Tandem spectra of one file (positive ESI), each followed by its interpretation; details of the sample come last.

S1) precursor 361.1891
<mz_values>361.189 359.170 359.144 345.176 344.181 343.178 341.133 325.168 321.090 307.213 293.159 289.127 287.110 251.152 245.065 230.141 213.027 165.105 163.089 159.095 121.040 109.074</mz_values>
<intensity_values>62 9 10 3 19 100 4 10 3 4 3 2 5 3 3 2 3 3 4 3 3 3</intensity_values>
<assignment>"C21H26N2NaO2+ (precursor)" "" "" "" "" "C21H24N2NaO+ (loss of H2O)" "" "" "" "" "" "" "" "" "" "" "" "" "" "" "" ""</assignment>
Annotation: Tentative composition C21H26N2NaO2+. This ion alone may not settle the call. It comes off at 4.3 min.

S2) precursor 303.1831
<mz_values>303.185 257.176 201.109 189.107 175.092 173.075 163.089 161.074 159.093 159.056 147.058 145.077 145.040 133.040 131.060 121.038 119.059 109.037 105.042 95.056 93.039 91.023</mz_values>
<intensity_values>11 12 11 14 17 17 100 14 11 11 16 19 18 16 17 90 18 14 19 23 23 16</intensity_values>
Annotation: Neutral losses: CH2O2 to 257.176. Fragments with one fitting formula: 131.060 C8H7N2+. No formula scored well. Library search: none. It comes off at 4.3 min.

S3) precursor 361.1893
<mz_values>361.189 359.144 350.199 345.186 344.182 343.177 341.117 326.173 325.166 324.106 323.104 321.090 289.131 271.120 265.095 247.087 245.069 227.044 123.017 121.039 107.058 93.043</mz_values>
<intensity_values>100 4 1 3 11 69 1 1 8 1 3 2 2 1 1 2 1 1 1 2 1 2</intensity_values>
<assignment>"C21H26N2NaO2+ (precursor)" "" "" "" "" "C21H24N2NaO+ (loss of H2O)" "" "" "" "" "" "" "" "" "" "" "" "" "" "" "" ""</assignment>
Annotation: Tentative composition C21H26N2NaO2+. This ion alone may not settle the call. It comes off at 4.3 min.

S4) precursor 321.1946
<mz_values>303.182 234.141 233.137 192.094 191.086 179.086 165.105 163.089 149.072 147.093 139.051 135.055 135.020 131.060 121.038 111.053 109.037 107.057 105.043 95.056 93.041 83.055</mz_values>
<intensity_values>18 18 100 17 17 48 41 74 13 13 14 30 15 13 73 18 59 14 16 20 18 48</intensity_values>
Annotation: Fragments with one fitting formula: 131.060 C8H7N2+. No formula scored well. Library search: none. It comes off at 4.3 min.

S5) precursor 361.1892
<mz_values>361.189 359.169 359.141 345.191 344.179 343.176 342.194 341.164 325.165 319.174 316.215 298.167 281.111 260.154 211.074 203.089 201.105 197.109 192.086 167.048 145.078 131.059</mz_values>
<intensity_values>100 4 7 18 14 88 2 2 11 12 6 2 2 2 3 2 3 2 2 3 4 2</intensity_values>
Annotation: Tentative composition C21H26N2NaO2+. This ion alone may not settle the call. It comes off at 4.4 min.

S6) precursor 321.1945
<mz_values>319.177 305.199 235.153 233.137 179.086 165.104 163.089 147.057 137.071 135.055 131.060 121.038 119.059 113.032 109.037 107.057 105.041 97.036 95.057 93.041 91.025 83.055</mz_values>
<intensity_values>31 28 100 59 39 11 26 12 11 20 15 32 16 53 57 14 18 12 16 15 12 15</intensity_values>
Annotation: Fragments with one fitting formula: 137.071 C7H9N2O+, 131.060 C8H7N2+. No formula scored well. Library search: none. It comes off at 4.4 min.

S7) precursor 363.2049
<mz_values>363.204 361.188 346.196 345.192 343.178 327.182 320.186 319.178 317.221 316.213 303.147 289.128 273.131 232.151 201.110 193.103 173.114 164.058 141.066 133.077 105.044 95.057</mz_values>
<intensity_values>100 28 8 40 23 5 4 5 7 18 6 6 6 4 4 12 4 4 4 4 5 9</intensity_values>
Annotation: Neutral losses: H2O to 345.192, 2 H2O to 327.182. Fragments with one fitting formula: 141.066 C6H9N2O2+. No formula scored well. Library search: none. It comes off at 4.4 min.

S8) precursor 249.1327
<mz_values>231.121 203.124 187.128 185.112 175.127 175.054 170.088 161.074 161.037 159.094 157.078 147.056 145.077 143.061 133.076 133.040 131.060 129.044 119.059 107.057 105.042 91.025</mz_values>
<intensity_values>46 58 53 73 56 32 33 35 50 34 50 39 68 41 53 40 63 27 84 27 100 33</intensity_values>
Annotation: Neutral losses: H2O to 231.121. Fragments with one fitting formula: 131.060 C8H7N2+, 129.044 C8H5N2+. No formula scored well. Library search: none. It comes off at 4.4 min.

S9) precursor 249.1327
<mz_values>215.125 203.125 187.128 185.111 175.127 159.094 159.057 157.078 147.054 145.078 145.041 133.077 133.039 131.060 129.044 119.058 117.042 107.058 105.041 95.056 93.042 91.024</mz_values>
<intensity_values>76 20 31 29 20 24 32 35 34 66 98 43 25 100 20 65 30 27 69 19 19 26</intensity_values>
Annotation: Fragments with one fitting formula: 131.060 C8H7N2+, 129.044 C8H5N2+. No formula scored well. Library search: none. It comes off at 4.4 min.

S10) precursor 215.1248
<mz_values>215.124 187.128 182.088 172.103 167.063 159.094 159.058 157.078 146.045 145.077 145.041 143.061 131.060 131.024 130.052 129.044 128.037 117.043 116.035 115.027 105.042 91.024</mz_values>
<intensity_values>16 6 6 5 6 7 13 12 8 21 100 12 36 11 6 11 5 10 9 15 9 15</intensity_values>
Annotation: No formula scored well. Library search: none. It comes off at 4.5 min.

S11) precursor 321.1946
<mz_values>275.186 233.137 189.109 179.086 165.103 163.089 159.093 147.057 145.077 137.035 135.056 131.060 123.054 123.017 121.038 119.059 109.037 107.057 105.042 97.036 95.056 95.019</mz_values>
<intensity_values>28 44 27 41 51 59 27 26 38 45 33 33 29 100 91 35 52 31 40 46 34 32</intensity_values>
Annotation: Fragments with one fitting formula: 131.060 C8H7N2+. No formula scored well. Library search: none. It comes off at 4.5 min.

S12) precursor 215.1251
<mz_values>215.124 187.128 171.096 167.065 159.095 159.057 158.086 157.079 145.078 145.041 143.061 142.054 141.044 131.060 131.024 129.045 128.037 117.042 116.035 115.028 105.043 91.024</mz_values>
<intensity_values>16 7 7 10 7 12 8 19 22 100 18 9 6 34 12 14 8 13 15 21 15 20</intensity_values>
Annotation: No formula scored well. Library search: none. It comes off at 4.5 min.

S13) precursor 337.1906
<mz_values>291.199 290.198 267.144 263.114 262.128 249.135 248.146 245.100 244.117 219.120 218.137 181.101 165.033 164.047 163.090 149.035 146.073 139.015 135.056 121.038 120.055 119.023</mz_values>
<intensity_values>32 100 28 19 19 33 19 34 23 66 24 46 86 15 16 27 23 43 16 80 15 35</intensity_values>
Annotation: Fragments with one fitting formula: 120.055 C6H6N3+. No formula scored well. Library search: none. It comes off at 4.5 min.

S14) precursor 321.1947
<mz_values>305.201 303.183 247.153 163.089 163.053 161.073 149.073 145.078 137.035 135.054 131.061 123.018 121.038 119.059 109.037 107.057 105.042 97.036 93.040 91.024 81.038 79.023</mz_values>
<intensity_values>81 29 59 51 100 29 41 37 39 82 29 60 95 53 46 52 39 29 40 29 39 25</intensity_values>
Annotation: Neutral losses: H2O to 303.183. No formula scored well. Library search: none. It comes off at 4.5 min.

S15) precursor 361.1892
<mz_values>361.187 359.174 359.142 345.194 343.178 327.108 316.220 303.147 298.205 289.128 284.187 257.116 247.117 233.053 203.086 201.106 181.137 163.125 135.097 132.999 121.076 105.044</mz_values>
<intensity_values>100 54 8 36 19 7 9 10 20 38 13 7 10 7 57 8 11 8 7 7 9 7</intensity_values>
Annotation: Neutral losses: H2O to 343.178. Fragments with one fitting formula: 121.076 C7H9N2+, 105.044 C6H5N2+. No formula scored well. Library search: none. It comes off at 4.5 min.

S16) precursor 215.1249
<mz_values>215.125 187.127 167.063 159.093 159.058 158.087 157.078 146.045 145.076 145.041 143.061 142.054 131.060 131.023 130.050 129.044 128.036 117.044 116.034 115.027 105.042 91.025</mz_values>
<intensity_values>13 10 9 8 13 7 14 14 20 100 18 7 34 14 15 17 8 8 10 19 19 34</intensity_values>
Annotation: No formula scored well. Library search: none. It comes off at 4.5 min.

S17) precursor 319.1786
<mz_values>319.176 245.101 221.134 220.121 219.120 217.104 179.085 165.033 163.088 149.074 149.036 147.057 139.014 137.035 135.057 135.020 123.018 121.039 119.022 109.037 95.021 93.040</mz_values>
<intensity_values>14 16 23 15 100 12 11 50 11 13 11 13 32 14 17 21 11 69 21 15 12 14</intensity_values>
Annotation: No formula scored well. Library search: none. It comes off at 4.6 min.

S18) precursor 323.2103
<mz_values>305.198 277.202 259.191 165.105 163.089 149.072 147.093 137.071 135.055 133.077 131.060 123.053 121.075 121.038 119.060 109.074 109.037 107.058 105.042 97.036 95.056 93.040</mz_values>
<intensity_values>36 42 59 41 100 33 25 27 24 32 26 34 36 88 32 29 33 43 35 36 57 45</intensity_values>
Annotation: Neutral losses: H2O to 305.198. Fragments with one fitting formula: 131.060 C8H7N2+, 119.060 C7H7N2+. No formula scored well. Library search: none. It comes off at 4.6 min.

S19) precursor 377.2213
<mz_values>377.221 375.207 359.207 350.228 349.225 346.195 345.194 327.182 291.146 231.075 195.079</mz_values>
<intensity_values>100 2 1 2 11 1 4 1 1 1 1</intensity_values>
<assignment>"C22H30N2NaO2+ (precursor)" "" "" "" "C21H30N2NaO+ (loss of CO)" "" "C21H26N2NaO+ (loss of CH4O)" "" "C17H20N2NaO+ (loss of C5H10O)" "" "C12H12NaO+"</assignment>
Annotation: Tentative composition C22H30N2NaO2+. It comes off at 4.6 min.
Structure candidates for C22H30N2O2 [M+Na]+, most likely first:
Cc1ccc(C2C(=O)N(C3CCCC3)CC(=O)N2C2CCCCC2)cc1 (20%)
other (80%)

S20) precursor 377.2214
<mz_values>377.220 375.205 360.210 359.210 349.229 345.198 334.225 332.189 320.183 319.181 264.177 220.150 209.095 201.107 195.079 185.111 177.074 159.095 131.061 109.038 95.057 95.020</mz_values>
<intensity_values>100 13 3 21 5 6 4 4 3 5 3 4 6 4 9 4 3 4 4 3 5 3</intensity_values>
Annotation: Neutral losses: H2O to 359.210. Fragments with one fitting formula: 131.061 C8H7N2+. Tentative formulas, best first: C16H33N4O4S+ 0.08. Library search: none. It comes off at 4.6 min.

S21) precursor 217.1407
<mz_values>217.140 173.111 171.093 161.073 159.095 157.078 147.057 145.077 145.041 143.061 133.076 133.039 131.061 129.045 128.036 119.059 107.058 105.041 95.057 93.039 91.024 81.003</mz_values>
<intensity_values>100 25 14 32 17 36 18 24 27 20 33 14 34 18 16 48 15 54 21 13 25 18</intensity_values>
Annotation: No formula scored well. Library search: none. It comes off at 4.7 min.

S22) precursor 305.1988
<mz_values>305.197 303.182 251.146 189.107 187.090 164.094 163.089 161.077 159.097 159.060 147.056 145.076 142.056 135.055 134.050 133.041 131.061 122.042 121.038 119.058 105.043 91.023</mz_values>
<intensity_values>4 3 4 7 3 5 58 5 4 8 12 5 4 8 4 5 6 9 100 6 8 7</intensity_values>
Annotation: Fragments with one fitting formula: 145.076 C9H9N2+, 131.061 C8H7N2+. No formula scored well. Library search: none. It comes off at 4.7 min.

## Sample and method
Source given for the study: Several mushrooms species
Acquired on: impact HD
Sample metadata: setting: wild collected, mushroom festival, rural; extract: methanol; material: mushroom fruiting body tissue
Dataset: Mount Pisgah Mushrooms 2019 Samples
Repository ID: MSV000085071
